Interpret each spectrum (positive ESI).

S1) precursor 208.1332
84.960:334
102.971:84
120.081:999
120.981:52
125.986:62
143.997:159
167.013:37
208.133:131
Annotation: Ion formula probably C12H18NO2+. (p = 0.81). Retention time: 7.1 min.
Assigned peaks: 208.133 precursor; 120.081 C8H10N+ (C4H8O2 lost)

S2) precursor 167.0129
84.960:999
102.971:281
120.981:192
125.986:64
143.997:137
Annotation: Likely inorganic or metal-containing ion. (p = 0.80). Retention time: 6.2 min.

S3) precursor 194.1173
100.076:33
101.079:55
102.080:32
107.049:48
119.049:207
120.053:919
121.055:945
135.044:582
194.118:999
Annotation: Ion formula probably C11H16NO2+. Retention time: 7.8 min.

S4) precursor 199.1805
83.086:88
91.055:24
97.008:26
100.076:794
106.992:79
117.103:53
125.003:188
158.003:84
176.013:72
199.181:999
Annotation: C11H23N2O+; most likely C11H22N2O as [M+H]+. No structure assigned. (p = 0.77). Retention time: 7.5 min.
Assigned peaks: 199.181 precursor; 117.103 C5H13N2O+ (C6H10 lost); 100.076 C5H10NO+ (C6H13N lost); 83.086 C6H11+

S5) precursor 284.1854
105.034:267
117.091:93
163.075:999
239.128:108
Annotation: Ion formula probably C15H26NO4+. Much of the strong signal is not assigned to this ion. Retention time: 7.5 min.

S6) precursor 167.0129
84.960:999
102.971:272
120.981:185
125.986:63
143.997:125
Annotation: Likely inorganic or metal-containing ion. (p = 0.80). Retention time: 6.6 min.

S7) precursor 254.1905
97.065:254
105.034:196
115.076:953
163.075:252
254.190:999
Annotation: Unknown. Retention time: 8.0 min.

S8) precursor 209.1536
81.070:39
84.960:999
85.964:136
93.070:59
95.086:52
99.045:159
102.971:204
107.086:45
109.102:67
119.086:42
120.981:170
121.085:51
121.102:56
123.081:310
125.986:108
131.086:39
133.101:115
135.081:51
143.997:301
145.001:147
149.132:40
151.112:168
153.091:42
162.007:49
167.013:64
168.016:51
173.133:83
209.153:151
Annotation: Ion formula C13H21O2+; adduct and structure open. A better scan would help confirm this. Much of the strong signal is not assigned to this ion. Retention time: 7.8 min.

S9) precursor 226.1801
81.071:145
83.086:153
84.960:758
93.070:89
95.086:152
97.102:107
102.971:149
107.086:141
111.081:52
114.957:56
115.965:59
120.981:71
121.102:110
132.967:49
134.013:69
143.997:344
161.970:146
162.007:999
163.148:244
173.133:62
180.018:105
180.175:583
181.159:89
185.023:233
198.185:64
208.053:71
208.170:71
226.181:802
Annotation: Ion formula probably C13H24NO2+. Retention time: 7.4 min.

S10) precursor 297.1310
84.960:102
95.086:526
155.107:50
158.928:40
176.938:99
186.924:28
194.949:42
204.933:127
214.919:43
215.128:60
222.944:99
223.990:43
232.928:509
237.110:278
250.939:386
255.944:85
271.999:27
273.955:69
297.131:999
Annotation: C13H22NaO6+; most likely C13H22O6 as [M+Na]+. No structure assigned. Retention time: 7.9 min.

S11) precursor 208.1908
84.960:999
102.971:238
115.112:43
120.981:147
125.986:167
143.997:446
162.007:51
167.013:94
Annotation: Ion formula probably C10H26NO3+. Another ion of the same compound would help confirm this. Much of the strong signal is not assigned to this ion. Retention time: 6.8 min.

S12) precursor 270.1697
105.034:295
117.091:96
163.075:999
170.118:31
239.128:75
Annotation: C14H24NO4+; most likely C14H20O4 as [M+NH4]+. No structure assigned. Much of the strong signal is not assigned to this ion. Retention time: 7.5 min.

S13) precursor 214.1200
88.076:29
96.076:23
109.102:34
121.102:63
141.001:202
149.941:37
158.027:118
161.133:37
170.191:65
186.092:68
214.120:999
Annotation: Ion formula C12H17NNaO+; adduct and structure open. Another ion of the same compound would help confirm this. Retention time: 7.8 min.

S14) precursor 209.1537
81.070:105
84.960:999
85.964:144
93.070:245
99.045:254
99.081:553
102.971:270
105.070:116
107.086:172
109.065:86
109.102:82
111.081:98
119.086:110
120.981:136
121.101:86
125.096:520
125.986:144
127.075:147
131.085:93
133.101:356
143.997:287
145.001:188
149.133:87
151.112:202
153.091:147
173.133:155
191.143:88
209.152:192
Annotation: C13H21O2+; most likely C13H20O2 as [M+H]+. No structure assigned. A better scan would help confirm this. (p = 0.75). Retention time: 7.0 min.
Assigned peaks: 209.152 precursor; 191.143 C13H19O+ (H2O lost); 173.133 C13H17+ (2 H2O lost); 153.091 C9H13O2+ (C4H8 lost); 151.112 C10H15O+ (C3H6O lost); 149.133 C11H17+ (C2H4O2 lost); 133.101 C10H13+ (C3H8O2 lost); 131.085 C10H11+ (C3H10O2 lost); 127.075 C7H11O2+ (C6H10 lost); 125.096 C8H13O+ (C5H8O lost); 121.101 C9H13+ (C4H8O2 lost); 119.086 C9H11+ (C4H10O2 lost); 111.081 C7H11O+ (C6H10O lost); 109.102 C8H13+; 109.065 C7H9O+; 107.086 C8H11+; 105.070 C8H9+; 99.081 C6H11O+; 99.045 C5H7O2+; 93.070 C7H9+; 81.070 C6H9+
Candidates for C13H20O2 [M+H]+, with the chance of each: CC(=O)C=CC12OC1(C)CCCC2(C)C 0.09; CC(=O)C=CC1C(C)=CC(O)CC1(C)C 0.05; none of these 0.86

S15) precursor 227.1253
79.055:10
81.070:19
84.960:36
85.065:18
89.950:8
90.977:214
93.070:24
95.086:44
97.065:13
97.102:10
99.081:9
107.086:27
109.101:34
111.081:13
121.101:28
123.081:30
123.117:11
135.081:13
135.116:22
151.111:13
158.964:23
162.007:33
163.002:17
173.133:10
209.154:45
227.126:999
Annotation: Ion formula probably C10H20NaO4+. A better scan would help confirm this. Retention time: 7.2 min.

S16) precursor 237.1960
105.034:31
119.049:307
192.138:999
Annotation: Ion formula probably C14H25N2O+. Another ion of the same compound would help confirm this. (p = 0.81). Retention time: 7.8 min.
Assigned peaks: 192.138 C12H18NO+ (C2H7N lost); 119.049 C8H7O+

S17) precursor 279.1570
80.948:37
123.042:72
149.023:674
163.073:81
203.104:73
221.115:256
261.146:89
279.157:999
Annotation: Ion formula C14H24NaO4+; adduct and structure open. A better scan would help confirm this. Retention time: 6.8 min.

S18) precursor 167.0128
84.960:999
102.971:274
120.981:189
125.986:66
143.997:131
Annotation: Likely inorganic or metal-containing ion. (p = 0.80). Retention time: 7.3 min.

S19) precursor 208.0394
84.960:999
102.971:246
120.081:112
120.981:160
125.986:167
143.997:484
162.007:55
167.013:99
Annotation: Reads as calcium adduct ion (CaC7H10N3O2+). (p = 0.80). Retention time: 7.5 min.

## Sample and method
Source given for the study: environmental samples
Instrument: Q Exactive
Preparation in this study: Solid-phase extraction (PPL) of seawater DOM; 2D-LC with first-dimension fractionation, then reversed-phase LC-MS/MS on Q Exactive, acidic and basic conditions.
Run details: setting: surface seawater, pier; method: acidic mobile phase; material: seawater dissolved organic matter
Study: 2D-DOM I
Keywords: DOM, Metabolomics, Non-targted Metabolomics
